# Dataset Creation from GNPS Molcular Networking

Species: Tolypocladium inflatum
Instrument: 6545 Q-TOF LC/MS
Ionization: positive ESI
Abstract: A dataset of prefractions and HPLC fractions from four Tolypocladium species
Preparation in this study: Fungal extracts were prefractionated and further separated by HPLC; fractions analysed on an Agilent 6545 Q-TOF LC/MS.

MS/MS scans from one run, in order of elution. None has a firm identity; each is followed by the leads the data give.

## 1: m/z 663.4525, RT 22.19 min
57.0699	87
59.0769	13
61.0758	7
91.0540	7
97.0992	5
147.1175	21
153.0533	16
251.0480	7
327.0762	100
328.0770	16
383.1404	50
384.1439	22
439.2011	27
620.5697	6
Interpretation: Ion formula C42H64O4P+; adduct and structure open. A better scan would help confirm this.

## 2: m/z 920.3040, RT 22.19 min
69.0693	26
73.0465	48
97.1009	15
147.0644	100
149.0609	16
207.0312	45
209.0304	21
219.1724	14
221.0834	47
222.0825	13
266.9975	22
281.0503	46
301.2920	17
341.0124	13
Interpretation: By mass alone: 97.1009 C7H13+. No confident formula. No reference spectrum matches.

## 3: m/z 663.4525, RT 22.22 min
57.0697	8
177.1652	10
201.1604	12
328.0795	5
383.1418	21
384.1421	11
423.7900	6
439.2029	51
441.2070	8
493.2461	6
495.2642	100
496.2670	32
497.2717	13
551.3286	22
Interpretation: Ion formula C42H64O4P+; adduct and structure open. A better scan would help confirm this.

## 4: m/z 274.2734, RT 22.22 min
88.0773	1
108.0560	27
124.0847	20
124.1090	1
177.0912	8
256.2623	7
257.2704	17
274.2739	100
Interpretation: Best ion formula, uncertain: C16H36NO2+.

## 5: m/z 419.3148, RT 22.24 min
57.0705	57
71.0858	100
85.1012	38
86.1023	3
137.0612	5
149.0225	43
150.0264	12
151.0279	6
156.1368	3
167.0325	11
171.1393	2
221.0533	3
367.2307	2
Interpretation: [M+H]+ of C26H42O4; a weak lead is Diisononyl phthalate, CC(C)CCCCCCOC(=O)c1ccccc1C(=O)OCCCCCCC(C)C or something close to it. Likely class: Benzene and substituted derivatives. A better scan would help confirm this. Estimated probability 0.65.
Possible structures for C26H42O4 [M+H]+ (probability): Diisononyl phthalate, CC(C)CCCCCCOC(=O)c1ccccc1C(=O)OCCCCCCC(C)C (0.34) | Bis(3,5,5-trimethylhexyl) phthalate, CC(CCOC(=O)c1ccccc1C(=O)OCCC(C)CC(C)(C)C)CC(C)(C)C (0.08) | CC(C)CCCCCCCOC(=O)c1ccccc1C(=O)OCCCCCC(C)C (0.06) | Dinonyl phthalate, CCCCCCCCCOC(=O)c1ccccc1C(=O)OCCCCCCCCC (0.03) | bis(2,6-dimethylheptyl) benzene-1,2-dicarboxylate, CC(C)CCCC(C)COC(=O)c1ccccc1C(=O)OCC(C)CCCC(C)C (0.03) | other (0.46)

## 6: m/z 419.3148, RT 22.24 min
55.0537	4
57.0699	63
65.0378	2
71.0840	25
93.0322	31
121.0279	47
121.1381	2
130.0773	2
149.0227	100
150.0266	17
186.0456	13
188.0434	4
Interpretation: C26H43O4+; most likely C26H42O4 as [M+H]+. No structure assigned. Likely class: Benzene and substituted derivatives. A better scan would help confirm this. Estimated probability 0.82.

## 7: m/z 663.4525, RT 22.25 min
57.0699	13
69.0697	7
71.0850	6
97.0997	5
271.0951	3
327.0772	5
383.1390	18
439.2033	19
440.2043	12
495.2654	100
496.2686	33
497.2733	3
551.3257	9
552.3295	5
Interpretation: By mass alone: 71.0850 C5H11+, 69.0697 C5H9+, 57.0699 C4H9+. No confident formula. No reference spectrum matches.

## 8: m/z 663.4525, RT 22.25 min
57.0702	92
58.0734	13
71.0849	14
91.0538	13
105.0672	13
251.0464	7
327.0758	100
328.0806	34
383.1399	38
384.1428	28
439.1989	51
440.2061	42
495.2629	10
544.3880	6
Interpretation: Ion formula C42H64O4P+; adduct and structure open. A better scan would help confirm this.
